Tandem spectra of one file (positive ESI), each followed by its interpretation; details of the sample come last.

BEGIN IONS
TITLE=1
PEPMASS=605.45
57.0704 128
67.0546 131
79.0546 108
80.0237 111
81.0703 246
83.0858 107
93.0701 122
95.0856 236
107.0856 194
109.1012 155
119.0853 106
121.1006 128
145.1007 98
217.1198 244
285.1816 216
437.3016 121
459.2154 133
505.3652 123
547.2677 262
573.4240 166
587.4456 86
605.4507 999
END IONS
By mass alone: 145.1007 C11H13+, 119.0853 C9H11+, 109.1012 C8H13+, 107.0856 C8H11+, 95.0856 C7H11+, 93.0701 C7H9+, 83.0858 C6H11+, 81.0703 C6H9+, 79.0546 C6H7+, 67.0546 C5H7+, 57.0704 C4H9+. No formula scored well. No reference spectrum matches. It comes off at 8.2 min.

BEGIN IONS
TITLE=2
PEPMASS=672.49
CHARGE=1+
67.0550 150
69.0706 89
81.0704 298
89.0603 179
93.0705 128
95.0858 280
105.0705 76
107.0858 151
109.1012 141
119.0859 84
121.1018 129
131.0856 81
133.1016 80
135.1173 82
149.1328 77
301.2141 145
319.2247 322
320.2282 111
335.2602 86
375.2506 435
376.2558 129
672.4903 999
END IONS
By mass alone: 149.1328 C11H17+, 131.0856 C10H11+, 119.0859 C9H11+, 109.1012 C8H13+, 107.0858 C8H11+, 105.0705 C8H9+, 95.0858 C7H11+, 93.0705 C7H9+, 89.0603 C4H9O2+, 81.0704 C6H9+, 69.0706 C5H9+. No formula scored well. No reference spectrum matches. It comes off at 7.9 min.

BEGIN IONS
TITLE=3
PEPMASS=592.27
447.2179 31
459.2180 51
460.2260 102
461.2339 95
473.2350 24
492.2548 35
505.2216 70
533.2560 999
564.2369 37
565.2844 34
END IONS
No formula scored well. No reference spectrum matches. It comes off at 7.5 min.

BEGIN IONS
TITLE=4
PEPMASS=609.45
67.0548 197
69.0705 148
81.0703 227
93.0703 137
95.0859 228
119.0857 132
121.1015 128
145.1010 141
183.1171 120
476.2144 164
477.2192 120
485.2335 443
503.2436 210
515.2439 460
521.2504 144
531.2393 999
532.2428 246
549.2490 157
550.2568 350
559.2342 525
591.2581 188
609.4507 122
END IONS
By mass alone: 145.1010 C11H13+, 119.0857 C9H11+, 95.0859 C7H11+, 93.0703 C7H9+, 81.0703 C6H9+, 69.0705 C5H9+, 67.0548 C5H7+. No formula scored well. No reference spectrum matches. It comes off at 7.4 min.

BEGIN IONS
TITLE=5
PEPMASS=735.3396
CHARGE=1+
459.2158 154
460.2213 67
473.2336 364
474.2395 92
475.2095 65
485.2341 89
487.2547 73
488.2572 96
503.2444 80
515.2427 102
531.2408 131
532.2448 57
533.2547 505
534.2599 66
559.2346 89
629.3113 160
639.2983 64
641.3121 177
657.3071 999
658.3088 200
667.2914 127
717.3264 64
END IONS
No formula scored well. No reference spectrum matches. It comes off at 7.6 min.

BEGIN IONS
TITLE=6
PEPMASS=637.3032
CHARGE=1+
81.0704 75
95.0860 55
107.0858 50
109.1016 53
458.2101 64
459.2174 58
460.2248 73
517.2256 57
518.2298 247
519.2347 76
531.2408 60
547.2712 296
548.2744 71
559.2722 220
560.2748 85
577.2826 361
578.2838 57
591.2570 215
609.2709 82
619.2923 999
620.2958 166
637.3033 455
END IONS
By mass alone: 109.1016 C8H13+, 107.0858 C8H11+, 95.0860 C7H11+, 81.0704 C6H9+. No formula scored well. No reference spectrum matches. It comes off at 7.6 min.

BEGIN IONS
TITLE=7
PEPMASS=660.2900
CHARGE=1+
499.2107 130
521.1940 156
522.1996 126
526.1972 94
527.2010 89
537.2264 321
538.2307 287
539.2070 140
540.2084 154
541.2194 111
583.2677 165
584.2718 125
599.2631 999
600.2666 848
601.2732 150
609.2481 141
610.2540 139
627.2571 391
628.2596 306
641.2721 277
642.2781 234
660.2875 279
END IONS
No formula scored well. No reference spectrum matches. It comes off at 8.1 min.

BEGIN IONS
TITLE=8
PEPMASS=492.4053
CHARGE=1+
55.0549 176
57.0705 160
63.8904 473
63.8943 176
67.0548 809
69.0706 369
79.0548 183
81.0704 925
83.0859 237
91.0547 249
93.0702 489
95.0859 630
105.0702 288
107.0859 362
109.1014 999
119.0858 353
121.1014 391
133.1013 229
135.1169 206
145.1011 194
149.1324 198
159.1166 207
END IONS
By mass alone: 159.1166 C12H15+, 149.1324 C11H17+, 145.1011 C11H13+, 119.0858 C9H11+, 109.1014 C8H13+, 107.0859 C8H11+, 105.0702 C8H9+, 95.0859 C7H11+, 93.0702 C7H9+, 91.0547 C7H7+, 83.0859 C6H11+, 81.0704 C6H9+, 79.0548 C6H7+, 69.0706 C5H9+, 67.0548 C5H7+, 57.0705 C4H9+, 55.0549 C4H7+. No formula scored well. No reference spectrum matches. It comes off at 8.0 min.

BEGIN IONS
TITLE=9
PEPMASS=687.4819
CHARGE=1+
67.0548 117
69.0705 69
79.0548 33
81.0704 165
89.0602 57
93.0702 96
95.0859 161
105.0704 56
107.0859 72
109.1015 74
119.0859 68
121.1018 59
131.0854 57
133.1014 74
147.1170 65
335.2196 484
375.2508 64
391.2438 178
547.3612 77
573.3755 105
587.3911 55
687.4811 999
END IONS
By mass alone: 147.1170 C11H15+, 131.0854 C10H11+, 119.0859 C9H11+, 109.1015 C8H13+, 107.0859 C8H11+, 105.0704 C8H9+, 95.0859 C7H11+, 93.0702 C7H9+, 89.0602 C4H9O2+, 81.0704 C6H9+, 79.0548 C6H7+, 69.0705 C5H9+, 67.0548 C5H7+. No formula scored well. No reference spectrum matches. It comes off at 7.5 min.

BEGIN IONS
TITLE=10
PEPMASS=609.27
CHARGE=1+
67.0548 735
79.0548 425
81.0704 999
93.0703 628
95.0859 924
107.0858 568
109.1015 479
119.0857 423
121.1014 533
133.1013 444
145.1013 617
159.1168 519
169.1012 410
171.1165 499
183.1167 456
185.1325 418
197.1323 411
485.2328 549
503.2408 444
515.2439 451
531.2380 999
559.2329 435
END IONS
By mass alone: 171.1165 C13H15+, 169.1012 C13H13+, 159.1168 C12H15+, 145.1013 C11H13+, 119.0857 C9H11+, 109.1015 C8H13+, 107.0858 C8H11+, 95.0859 C7H11+, 93.0703 C7H9+, 81.0704 C6H9+, 79.0548 C6H7+, 67.0548 C5H7+. No formula scored well. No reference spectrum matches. It comes off at 7.4 min.

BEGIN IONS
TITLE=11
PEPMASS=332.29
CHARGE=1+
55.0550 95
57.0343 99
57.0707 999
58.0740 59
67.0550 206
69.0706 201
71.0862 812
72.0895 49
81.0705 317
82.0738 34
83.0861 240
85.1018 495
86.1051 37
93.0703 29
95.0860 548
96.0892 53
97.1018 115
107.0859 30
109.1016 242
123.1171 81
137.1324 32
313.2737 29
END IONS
By mass alone: 123.1171 C9H15+, 109.1016 C8H13+, 97.1018 C7H13+, 95.0860 C7H11+, 85.1018 C6H13+, 83.0861 C6H11+, 81.0705 C6H9+, 71.0862 C5H11+, 69.0706 C5H9+, 67.0550 C5H7+. No formula scored well. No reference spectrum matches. It comes off at 7.4 min.

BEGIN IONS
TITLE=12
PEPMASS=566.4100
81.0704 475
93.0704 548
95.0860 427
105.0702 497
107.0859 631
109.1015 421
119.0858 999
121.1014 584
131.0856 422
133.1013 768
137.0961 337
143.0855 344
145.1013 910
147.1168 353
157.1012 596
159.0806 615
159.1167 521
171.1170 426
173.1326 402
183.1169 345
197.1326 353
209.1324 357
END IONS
By mass alone: 173.1326 C13H17+, 171.1170 C13H15+, 159.1167 C12H15+, 157.1012 C12H13+, 147.1168 C11H15+, 145.1013 C11H13+, 143.0855 C11H11+, 137.0961 C9H13O+, 131.0856 C10H11+, 119.0858 C9H11+, 109.1015 C8H13+, 107.0859 C8H11+, 105.0702 C8H9+, 95.0860 C7H11+, 93.0704 C7H9+, 81.0704 C6H9+. No formula scored well. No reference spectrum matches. It comes off at 8.1 min.

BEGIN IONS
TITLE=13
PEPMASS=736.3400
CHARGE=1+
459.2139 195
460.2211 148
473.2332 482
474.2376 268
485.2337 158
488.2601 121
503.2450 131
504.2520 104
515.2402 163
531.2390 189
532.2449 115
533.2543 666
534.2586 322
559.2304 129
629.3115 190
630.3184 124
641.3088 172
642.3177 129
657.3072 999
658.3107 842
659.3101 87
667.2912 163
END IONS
No formula scored well. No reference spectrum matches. It comes off at 7.6 min.

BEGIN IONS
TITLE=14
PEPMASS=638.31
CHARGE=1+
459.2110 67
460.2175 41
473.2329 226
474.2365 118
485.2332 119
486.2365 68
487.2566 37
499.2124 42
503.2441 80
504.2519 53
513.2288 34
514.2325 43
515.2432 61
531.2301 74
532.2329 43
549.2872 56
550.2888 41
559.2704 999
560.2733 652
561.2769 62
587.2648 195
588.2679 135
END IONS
No formula scored well. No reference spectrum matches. It comes off at 8.2 min.

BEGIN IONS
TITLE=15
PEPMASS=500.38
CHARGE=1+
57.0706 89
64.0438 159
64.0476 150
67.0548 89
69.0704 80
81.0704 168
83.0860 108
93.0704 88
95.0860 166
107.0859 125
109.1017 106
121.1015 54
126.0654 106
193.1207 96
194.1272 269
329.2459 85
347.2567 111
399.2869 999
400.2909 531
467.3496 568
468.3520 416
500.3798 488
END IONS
By mass alone: 109.1017 C8H13+, 107.0859 C8H11+, 95.0860 C7H11+, 93.0704 C7H9+, 83.0860 C6H11+, 81.0704 C6H9+, 69.0704 C5H9+, 67.0548 C5H7+, 57.0706 C4H9+. No formula scored well. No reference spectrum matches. It comes off at 7.4 min.

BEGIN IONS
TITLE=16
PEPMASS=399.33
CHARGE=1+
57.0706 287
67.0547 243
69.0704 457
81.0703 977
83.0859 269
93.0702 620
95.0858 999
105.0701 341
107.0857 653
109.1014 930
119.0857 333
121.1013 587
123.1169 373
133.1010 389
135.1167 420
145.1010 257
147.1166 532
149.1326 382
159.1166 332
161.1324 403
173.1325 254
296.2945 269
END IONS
By mass alone: 173.1325 C13H17+, 161.1324 C12H17+, 159.1166 C12H15+, 149.1326 C11H17+, 147.1166 C11H15+, 145.1010 C11H13+, 123.1169 C9H15+, 119.0857 C9H11+, 109.1014 C8H13+, 107.0857 C8H11+, 105.0701 C8H9+, 95.0858 C7H11+, 93.0702 C7H9+, 83.0859 C6H11+, 81.0703 C6H9+, 69.0704 C5H9+, 67.0547 C5H7+, 57.0706 C4H9+. No formula scored well. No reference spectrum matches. It comes off at 7.9 min.

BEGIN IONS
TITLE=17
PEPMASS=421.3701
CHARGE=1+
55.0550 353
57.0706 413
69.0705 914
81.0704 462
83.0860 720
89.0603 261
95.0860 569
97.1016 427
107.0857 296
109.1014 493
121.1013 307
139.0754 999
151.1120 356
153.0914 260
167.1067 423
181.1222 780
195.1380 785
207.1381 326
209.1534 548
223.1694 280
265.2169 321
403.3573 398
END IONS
By mass alone: 153.0914 C9H13O2+, 151.1120 C10H15O+, 109.1014 C8H13+, 107.0857 C8H11+, 97.1016 C7H13+, 95.0860 C7H11+, 89.0603 C4H9O2+, 83.0860 C6H11+, 81.0704 C6H9+, 69.0705 C5H9+, 57.0706 C4H9+. No formula scored well. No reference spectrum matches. It comes off at 7.6 min.

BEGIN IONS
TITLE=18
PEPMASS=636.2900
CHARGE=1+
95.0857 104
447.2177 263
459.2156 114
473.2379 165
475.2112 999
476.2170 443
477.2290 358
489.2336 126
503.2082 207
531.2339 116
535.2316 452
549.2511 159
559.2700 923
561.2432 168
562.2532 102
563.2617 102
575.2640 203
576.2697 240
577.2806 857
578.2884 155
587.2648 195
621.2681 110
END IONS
By mass alone: 95.0857 C7H11+. No formula scored well. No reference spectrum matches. It comes off at 8.2 min.

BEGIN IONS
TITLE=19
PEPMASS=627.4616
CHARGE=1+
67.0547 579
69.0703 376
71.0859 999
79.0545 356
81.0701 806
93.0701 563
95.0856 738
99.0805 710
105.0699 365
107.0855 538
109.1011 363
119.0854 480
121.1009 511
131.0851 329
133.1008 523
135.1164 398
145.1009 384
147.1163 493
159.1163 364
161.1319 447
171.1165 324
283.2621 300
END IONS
By mass alone: 171.1165 C13H15+, 145.1009 C11H13+, 131.0851 C10H11+, 119.0854 C9H11+, 109.1011 C8H13+, 107.0855 C8H11+, 105.0699 C8H9+, 99.0805 C6H11O+, 95.0856 C7H11+, 93.0701 C7H9+, 81.0701 C6H9+, 79.0545 C6H7+, 71.0859 C5H11+, 69.0703 C5H9+, 67.0547 C5H7+. No formula scored well. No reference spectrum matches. It comes off at 7.8 min.

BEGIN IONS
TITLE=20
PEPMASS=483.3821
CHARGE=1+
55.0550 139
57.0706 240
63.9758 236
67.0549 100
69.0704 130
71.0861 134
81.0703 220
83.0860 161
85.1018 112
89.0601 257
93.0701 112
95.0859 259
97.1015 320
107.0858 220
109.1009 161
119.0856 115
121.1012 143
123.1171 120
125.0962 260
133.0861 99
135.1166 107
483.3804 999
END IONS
By mass alone: 125.0962 C8H13O+, 123.1171 C9H15+, 119.0856 C9H11+, 109.1009 C8H13+, 107.0858 C8H11+, 97.1015 C7H13+, 95.0859 C7H11+, 93.0701 C7H9+, 89.0601 C4H9O2+, 85.1018 C6H13+, 83.0860 C6H11+, 81.0703 C6H9+, 71.0861 C5H11+, 69.0704 C5H9+, 67.0549 C5H7+, 57.0706 C4H9+. No formula scored well. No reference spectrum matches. It comes off at 7.8 min.

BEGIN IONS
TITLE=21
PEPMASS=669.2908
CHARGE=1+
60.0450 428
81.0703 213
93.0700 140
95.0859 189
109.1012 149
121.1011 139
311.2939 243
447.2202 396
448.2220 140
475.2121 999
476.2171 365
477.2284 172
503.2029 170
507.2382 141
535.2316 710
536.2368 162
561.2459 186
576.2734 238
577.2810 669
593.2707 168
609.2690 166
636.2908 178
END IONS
By mass alone: 109.1012 C8H13+, 95.0859 C7H11+, 93.0700 C7H9+, 81.0703 C6H9+, 60.0450 C2H6NO+. No formula scored well. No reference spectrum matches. It comes off at 8.2 min.

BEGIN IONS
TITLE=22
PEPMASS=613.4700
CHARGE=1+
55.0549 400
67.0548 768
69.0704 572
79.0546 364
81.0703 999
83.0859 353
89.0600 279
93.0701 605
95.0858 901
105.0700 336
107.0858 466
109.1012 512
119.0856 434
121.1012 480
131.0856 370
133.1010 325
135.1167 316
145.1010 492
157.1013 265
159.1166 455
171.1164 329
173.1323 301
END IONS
By mass alone: 173.1323 C13H17+, 171.1164 C13H15+, 159.1166 C12H15+, 157.1013 C12H13+, 145.1010 C11H13+, 131.0856 C10H11+, 119.0856 C9H11+, 109.1012 C8H13+, 107.0858 C8H11+, 105.0700 C8H9+, 95.0858 C7H11+, 93.0701 C7H9+, 89.0600 C4H9O2+, 83.0859 C6H11+, 81.0703 C6H9+, 79.0546 C6H7+, 69.0704 C5H9+, 67.0548 C5H7+, 55.0549 C4H7+. No formula scored well. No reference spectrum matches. It comes off at 7.7 min.

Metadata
Organism: Euphorbiaceae
MS platform: Q-Exactive Plus
Preparation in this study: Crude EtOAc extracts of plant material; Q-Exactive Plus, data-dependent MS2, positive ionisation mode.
Material: plant crude extract
Extract: ethyl acetate
Method: Q-Exactive Plus, ddMS2, positive mode
Setting: New Caledonia
Title: New Caledonian Euphorbiaceae part1
Repository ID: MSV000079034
